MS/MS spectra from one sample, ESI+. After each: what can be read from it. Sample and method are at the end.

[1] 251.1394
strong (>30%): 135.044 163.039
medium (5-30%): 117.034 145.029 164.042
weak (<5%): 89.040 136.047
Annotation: [M+H]+ of C13H18N2O3, probably Caffeoyl putrescin, NCCCCNC(=O)C=Cc1ccc(O)c(O)c1. Class: Cinnamic acids and derivatives. Retention time: 0.5 min.
Peaks:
  163.039 C9H7O3+ caffeoyl acylium
  135.044 C8H7O2+ (*C=Cc1ccc(O)c(O)c1)
  117.034 C8H5O+
Possible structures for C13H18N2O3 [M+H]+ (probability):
  Caffeoyl putrescin, NCCCCNC(=O)C=Cc1ccc(O)c(O)c1 (0.88)
  something else (0.12)

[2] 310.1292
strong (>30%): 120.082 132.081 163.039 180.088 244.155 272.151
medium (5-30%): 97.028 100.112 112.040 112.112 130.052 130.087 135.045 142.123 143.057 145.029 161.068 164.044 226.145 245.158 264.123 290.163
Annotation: The ion is C15H20NO6+. Class: Carboxylic acids and derivatives. A better scan would help confirm this. Retention time: 0.6 min.
Peaks:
  264.123 C14H18NO4+ loss of CH2O2
  226.145 C12H20NO3+ loss of C3O3
  180.088 C6H14NO5+
  163.039 C9H7O3+
  145.029 C9H5O2+
  142.123 C8H16NO+
  135.045 C8H7O2+
  132.081 C9H10N+
  130.087 C6H12NO2+
  120.082 C8H10N+
  112.112 C7H14N+
  112.040 C5H6NO2+
  100.112 C6H14N+
  97.028 C5H5O2+
Possible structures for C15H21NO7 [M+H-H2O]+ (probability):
  O=CC(NC(Cc1ccccc1)C(=O)O)C(O)C(O)C(O)CO (0.25)
  something else (0.75)

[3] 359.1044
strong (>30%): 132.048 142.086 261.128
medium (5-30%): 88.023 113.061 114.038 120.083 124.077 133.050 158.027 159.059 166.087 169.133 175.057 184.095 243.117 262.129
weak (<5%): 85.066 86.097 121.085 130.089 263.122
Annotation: [M+H]+ of C11H23N2O7PS, probably Phosphopantetheine, CC(C)(COP(=O)(O)O)C(O)C(=O)NCCC(=O)NCCS. Retention time: 0.6 min.
Peaks:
  261.128 C11H21N2O3S+ (*CC(C)(C)C(O)C(=O)NCCC(=O)NCCS)
  175.057 C11H11S+
  169.133 C9H17N2O+
  166.087 C9H12NO2+
  159.059 C6H11N2OS+
  158.027 C6H8NO2S+
  142.086 C7H12NO2+
  132.048 C5H10NOS+ (*CCC(=O)NCCS)
  114.038 C5H8NS+
  86.097 C5H12N+
Possible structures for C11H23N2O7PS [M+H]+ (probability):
  Phosphopantetheine, CC(C)(COP(=O)(O)O)C(O)C(=O)NCCC(=O)NCCS (0.80)
  something else (0.20)

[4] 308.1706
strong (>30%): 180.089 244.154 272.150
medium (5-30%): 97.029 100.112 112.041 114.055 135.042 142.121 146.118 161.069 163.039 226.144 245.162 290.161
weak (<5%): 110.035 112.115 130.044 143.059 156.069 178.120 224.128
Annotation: C13H26NO7+; most likely C13H25NO7 as [M+H]+. No structure assigned. Retention time: 0.6 min.
Peaks:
  290.161 C13H24NO6+ loss of H2O
  272.150 C13H22NO5+ loss of 2 H2O
  244.154 C12H22NO4+ loss of CH2O2 + H2O
  226.144 C12H20NO3+ loss of CH6O4
  224.128 C12H18NO3+ loss of CH8O4
  163.039 C9H7O3+
  146.118 C7H16NO2+
  114.055 C5H8NO2+
  100.112 C6H14N+
  97.029 C5H5O2+

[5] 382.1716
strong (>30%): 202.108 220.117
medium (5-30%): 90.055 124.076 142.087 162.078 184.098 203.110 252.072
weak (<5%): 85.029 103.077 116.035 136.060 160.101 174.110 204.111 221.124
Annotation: The ion is C15H28NO10+. Retention time: 0.6 min.
Peaks:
  252.072 C8H14NO8+
  202.108 C9H16NO4+
  184.098 C9H14NO3+
  142.087 C7H12NO2+
  136.060 C4H10NO4+
  124.076 C7H10NO+
  116.035 C4H6NO3+
  90.055 C3H8NO2+
  85.029 C4H5O2+

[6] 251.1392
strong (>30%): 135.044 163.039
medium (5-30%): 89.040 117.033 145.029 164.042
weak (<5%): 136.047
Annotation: [M+H]+ of C13H18N2O3, probably Caffeoyl putrescin, NCCCCNC(=O)C=Cc1ccc(O)c(O)c1. Retention time: 0.7 min.
Peaks:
  163.039 C9H7O3+ caffeoyl acylium
  135.044 C8H7O2+ (*C=Cc1ccc(O)c(O)c1)
  117.033 C8H5O+
  89.040 C7H5+
Possible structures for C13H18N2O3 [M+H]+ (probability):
  Caffeoyl putrescin, NCCCCNC(=O)C=Cc1ccc(O)c(O)c1 (0.88)
  something else (0.12)

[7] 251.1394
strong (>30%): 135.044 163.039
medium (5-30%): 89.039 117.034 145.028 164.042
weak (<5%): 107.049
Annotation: [M+H]+ of C13H18N2O3, probably Caffeoyl putrescin, NCCCCNC(=O)C=Cc1ccc(O)c(O)c1. Retention time: 0.7 min.
Peaks:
  163.039 C9H7O3+ caffeoyl acylium
  135.044 C8H7O2+ (*C=Cc1ccc(O)c(O)c1)
  117.034 C8H5O+
  89.039 C7H5+
Possible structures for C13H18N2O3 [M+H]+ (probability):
  Caffeoyl putrescin, NCCCCNC(=O)C=Cc1ccc(O)c(O)c1 (0.88)
  something else (0.12)

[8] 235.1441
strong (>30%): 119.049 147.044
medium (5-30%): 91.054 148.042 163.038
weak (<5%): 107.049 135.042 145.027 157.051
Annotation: [M+H]+ of C13H18N2O2; best candidate, uncertain: Coumaroyl putrescin, NCCCCNC(=O)C=Cc1ccc(O)cc1. Retention time: 0.7 min.
Peaks:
  147.044 C9H7O2+ loss of C4H12N2
  119.049 C8H7O+
  107.049 C7H7O+
  91.054 C7H7+
Possible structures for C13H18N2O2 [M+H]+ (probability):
  Coumaroyl putrescin, NCCCCNC(=O)C=Cc1ccc(O)cc1 (0.56)
  something else (0.44)

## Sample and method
Source given for the study: food metagenome
Acquired on: maXis
Sample: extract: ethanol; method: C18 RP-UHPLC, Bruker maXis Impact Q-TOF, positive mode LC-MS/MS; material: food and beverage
Dataset: Global Foodomics dataset 3500
Tags: food
